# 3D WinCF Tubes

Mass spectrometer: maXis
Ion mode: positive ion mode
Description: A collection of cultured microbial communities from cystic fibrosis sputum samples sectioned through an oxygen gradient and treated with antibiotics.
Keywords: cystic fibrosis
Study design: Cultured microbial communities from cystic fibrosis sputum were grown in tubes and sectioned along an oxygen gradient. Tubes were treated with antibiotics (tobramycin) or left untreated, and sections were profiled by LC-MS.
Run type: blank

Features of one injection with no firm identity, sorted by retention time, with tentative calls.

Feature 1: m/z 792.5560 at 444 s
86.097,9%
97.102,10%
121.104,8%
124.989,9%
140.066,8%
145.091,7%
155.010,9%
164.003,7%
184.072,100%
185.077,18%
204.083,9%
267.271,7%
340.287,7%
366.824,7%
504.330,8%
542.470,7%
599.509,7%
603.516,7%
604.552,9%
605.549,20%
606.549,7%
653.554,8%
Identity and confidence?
Ion formula probably C45H79NO8P+. Class: Glycerophospholipids. Confidence 0.74.
Annotated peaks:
- 653.554: C43H73O4+
- 605.549: C39H73O4+
- 542.470: C32H65NO3P+
- 155.010: C3H8O5P+
- 97.102: C7H13+
- 86.097: C5H12N+

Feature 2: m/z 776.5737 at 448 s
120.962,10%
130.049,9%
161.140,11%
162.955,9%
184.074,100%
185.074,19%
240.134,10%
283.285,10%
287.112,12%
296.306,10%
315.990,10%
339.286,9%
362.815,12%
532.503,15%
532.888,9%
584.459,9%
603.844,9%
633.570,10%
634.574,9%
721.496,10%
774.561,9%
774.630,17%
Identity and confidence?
Low-mass fragments fit 161.140 C6H17N4O+. Formula: undetermined. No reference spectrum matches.

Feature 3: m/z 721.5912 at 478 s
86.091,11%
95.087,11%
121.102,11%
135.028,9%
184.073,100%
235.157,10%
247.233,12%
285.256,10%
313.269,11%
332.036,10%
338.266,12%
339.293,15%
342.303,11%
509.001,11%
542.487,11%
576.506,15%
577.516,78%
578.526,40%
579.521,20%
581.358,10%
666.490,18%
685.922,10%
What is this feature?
A weak lead: PC O-31:1, C39H78NO7P, [M+NH4]+. This scan alone may not settle the call. Confidence 0.53.
Annotated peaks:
- 578.526: C33H73NO4P+
- 576.506: C33H71NO4P+
- 338.266: C20H36NO3+
- 285.256: C21H33+
- 121.102: C9H13+

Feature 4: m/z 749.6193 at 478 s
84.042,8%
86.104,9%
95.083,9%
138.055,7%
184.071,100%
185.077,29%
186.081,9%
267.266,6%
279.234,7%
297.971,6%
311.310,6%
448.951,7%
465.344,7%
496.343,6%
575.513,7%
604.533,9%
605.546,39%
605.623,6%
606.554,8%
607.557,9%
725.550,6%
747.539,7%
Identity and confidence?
A weak lead: PC O-33:1, C41H82NO7P, [M+NH4]+. Confidence 0.57.
Annotated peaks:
- 606.554: C35H77NO4P+
- 575.513: C34H72O4P+
- 465.344: C23H50N2O5P+
- 267.266: C18H35O+
- 138.055: C7H8NO2+

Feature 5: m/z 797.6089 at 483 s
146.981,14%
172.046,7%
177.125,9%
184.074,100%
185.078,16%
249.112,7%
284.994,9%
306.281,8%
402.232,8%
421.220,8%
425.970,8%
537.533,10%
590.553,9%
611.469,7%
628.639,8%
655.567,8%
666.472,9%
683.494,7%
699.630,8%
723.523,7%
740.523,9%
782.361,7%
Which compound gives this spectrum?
Ion formula probably C43H87N2NaO7P+. Another ion of the same compound would help confirm this. Confidence 0.57.
Annotated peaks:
- 723.523: C40H77NaO7P+ (C3H10N2 lost)
- 699.630: C43H84N2NaO3+ (H3PO4 lost)
- 683.494: C37H73NaO7P+
- 628.639: C41H83NNaO+
- 611.469: C31H68N2O7P+
- 306.281: C20H36NO+
- 177.125: C10H18NaO+
- 146.981: C2H5NaO4P+

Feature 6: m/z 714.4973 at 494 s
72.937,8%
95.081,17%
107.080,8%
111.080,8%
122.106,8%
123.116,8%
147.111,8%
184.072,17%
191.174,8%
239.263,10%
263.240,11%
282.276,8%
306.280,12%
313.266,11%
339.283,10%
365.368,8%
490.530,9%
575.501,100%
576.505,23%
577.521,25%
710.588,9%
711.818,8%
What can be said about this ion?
Ion formula probably C37H74NNaO8P+. Another ion of the same compound would help confirm this. Confidence 0.69.
Annotated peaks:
- 575.501: C35H68NaO4+
- 490.530: C34H68N+
- 339.283: C19H40NaO3+
- 306.280: C20H36NO+
- 282.276: C18H36NO+
- 123.116: C9H15+
- 111.080: C7H11O+

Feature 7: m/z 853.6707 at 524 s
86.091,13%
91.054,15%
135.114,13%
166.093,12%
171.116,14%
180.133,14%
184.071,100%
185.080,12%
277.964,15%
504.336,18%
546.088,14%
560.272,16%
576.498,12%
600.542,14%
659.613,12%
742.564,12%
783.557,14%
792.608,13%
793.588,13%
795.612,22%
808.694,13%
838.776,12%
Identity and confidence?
Ion formula probably C47H95N2NaO7P+. This scan alone may not settle the call. Confidence 0.69.
Annotated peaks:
- 742.564: C40H82NNaO7P+
- 171.116: C13H15+
- 91.054: C7H7+

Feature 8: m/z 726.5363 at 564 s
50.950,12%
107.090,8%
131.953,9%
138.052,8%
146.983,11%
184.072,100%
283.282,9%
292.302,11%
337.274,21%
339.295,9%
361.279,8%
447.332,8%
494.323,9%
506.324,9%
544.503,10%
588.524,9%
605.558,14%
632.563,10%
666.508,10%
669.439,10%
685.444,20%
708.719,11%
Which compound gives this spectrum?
Ion formula probably C41H77NO7P+. This scan alone may not settle the call. Confidence 0.67.
Annotated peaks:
- 632.563: C40H74NO4+ (CH3O3P lost)
- 506.324: C25H49NO7P+
- 494.323: C24H49NO7P+
- 337.274: C21H37O3+
- 146.983: C4H4O4P+

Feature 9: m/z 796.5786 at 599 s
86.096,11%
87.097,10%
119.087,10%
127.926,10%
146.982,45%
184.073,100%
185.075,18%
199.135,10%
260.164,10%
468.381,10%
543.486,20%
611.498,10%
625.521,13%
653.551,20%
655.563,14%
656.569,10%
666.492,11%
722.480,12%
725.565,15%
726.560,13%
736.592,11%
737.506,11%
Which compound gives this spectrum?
Ion formula probably C45H83NO8P+. Confidence 0.57.
Annotated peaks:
- 737.506: C42H74O8P+ (C3H9N lost)
- 656.569: C39H79NO4P+
- 655.563: C43H75O4+
- 625.521: C41H69O4+
- 543.486: C33H68O3P+
- 260.164: C16H22NO2+
- 146.982: C4H4O4P+
- 86.096: C5H12N+

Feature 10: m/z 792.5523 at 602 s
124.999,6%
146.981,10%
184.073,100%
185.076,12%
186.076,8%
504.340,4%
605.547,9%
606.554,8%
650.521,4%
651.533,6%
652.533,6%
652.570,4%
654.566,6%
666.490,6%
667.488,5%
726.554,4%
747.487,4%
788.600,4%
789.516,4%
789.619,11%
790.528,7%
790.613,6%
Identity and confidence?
Ion formula probably C45H79NO8P+. Class: Glycerophospholipids. Confidence 0.81.
Annotated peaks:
- 651.533: C43H71O4+
- 650.521: C39H73NO4P+
- 605.547: C39H73O4+
- 124.999: C2H6O4P+

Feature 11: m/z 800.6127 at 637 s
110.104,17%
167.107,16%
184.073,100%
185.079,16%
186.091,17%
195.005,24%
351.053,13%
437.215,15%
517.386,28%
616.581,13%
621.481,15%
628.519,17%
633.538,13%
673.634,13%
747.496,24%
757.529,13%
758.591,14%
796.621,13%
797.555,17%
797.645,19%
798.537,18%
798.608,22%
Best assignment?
Ion formula probably C45H87NO8P+.

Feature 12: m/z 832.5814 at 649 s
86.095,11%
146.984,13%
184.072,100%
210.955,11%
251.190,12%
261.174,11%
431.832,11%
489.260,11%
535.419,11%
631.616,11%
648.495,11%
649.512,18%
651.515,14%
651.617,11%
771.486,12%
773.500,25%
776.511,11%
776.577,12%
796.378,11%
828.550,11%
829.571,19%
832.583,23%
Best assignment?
Ion formula probably C48H83NO8P+. Confidence 0.61.
Annotated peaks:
- 832.583: precursor
- 631.616: C46H79+
- 489.260: C24H42O8P+
- 146.984: C4H4O4P+
- 86.095: C5H12N+

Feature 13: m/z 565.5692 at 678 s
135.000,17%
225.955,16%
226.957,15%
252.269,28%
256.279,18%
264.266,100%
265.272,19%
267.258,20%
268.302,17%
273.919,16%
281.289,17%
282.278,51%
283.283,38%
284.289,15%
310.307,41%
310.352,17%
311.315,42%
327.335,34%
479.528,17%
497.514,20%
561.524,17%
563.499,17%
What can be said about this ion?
Ion formula probably C36H73N2O2+. This scan alone may not settle the call.

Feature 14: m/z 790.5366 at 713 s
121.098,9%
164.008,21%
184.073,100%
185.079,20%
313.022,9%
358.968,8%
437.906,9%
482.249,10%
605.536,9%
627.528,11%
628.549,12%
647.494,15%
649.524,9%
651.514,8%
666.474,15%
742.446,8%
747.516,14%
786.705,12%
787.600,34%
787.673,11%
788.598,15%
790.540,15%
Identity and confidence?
Ion formula probably C45H77NO8P+. Class: Glycerophospholipids. Confidence 0.74.
